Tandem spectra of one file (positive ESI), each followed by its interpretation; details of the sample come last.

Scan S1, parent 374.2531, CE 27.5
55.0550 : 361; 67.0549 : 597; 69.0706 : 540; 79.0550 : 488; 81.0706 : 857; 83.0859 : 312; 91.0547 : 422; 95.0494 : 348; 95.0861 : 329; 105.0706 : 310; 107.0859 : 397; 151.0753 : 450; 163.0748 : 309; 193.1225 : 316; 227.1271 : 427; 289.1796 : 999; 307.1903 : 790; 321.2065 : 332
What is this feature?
Fragments with one fitting formula: 107.0859 C8H11+, 95.0861 C7H11+, 95.0494 C6H7O+, 91.0547 C7H7+, 83.0859 C6H11+. Commonly read as 91.0547 (benzyl or tropylium), though other structures fit.

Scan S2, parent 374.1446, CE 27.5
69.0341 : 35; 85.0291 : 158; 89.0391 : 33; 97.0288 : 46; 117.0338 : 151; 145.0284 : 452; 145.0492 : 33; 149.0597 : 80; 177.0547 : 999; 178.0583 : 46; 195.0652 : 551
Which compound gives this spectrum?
Peaks explained: 195.0652 C10H11O4+, 177.0547 C10H9O3+, 149.0597 C9H9O2+, 145.0284 C9H5O2+, 117.0338 C8H5O+, 85.0291 C4H5O2+. [M+NH4]+ of C16H20O9; a weak lead is COc1cc(C=CC(=O)O)ccc1OC1OC(CO)C(O)C(O)C1O or something close to it. Class: Organooxygen compounds. Confidence 0.61.
Ranked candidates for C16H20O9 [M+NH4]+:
- COc1cc(C=CC(=O)O)ccc1OC1OC(CO)C(O)C(O)C1O: 0.61
- Feruloyl Hexoside, COc1cc(C=CC(=O)OC2OC(CO)C(O)C(O)C2O)ccc1O: 0.12
- not listed: 0.27

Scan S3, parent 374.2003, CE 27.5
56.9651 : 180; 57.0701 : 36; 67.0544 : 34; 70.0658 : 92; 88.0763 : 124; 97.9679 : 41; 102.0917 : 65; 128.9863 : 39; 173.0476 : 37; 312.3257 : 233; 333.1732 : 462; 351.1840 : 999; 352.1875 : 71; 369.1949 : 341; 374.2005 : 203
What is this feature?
Fragments with one fitting formula: 102.0917 C5H12NO+, 88.0763 C4H10NO+.

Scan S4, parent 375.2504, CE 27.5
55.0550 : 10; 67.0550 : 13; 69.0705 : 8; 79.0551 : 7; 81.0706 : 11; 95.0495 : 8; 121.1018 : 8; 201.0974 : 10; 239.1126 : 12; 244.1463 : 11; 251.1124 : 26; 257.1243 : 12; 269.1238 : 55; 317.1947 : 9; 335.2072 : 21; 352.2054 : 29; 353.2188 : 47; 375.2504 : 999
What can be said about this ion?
Best ion formula, uncertain: C21H36NaO4+. The call may need more than this one scan.

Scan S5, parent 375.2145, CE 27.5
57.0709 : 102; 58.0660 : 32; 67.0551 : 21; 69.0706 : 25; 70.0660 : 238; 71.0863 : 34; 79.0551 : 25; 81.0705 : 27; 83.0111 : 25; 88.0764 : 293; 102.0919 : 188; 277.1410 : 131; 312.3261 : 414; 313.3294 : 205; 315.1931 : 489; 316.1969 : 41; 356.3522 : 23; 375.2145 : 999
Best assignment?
Neutral losses: C2H4O2 to 315.1931. Fragments with one fitting formula: 102.0919 C5H12NO+.

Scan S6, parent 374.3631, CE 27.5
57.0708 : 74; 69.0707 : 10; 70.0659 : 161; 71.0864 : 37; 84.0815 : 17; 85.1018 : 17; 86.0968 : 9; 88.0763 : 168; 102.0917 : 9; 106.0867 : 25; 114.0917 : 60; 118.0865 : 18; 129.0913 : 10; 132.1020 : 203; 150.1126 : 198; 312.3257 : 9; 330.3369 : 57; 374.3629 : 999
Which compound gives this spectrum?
Fragment formulas: 150.1126 C6H16NO3+, 132.1020 C6H14NO2+. [M]+ of C22H48NO3; a weak lead is hexadecyl-tris(2-hydroxyethyl)azanium, CCCCCCCCCCCCCCCC[N+](CCO)(CCO)CCO or something close to it. Confidence 0.59.
Ranked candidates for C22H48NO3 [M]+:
- hexadecyl-tris(2-hydroxyethyl)azanium, CCCCCCCCCCCCCCCC[N+](CCO)(CCO)CCO: 0.59
- not listed: 0.41

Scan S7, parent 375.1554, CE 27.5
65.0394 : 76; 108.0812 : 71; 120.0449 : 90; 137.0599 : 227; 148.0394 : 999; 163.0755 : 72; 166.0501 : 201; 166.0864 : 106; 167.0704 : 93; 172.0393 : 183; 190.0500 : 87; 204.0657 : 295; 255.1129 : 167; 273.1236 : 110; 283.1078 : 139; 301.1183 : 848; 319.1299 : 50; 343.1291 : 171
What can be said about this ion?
Neutral losses: CH4O to 343.1291. Ion C19H23N2O6+, likely [M+H]+ of C19H22N2O6; structure open. Confidence 0.83.

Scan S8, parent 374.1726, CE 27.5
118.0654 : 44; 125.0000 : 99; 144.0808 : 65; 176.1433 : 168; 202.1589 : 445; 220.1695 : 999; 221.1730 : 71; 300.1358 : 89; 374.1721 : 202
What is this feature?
Fragments with one fitting formula: 144.0808 C10H10N+. Ranked ion formulas (unconfirmed): C17H29NO6P+ (score 0.27, explains 86%).

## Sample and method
Study organism: Rostellularia procumbens
Instrument: Q Exactive
Title: Reference metabolome of Rostellularia procumbens, several tissues, redundant spectra removed
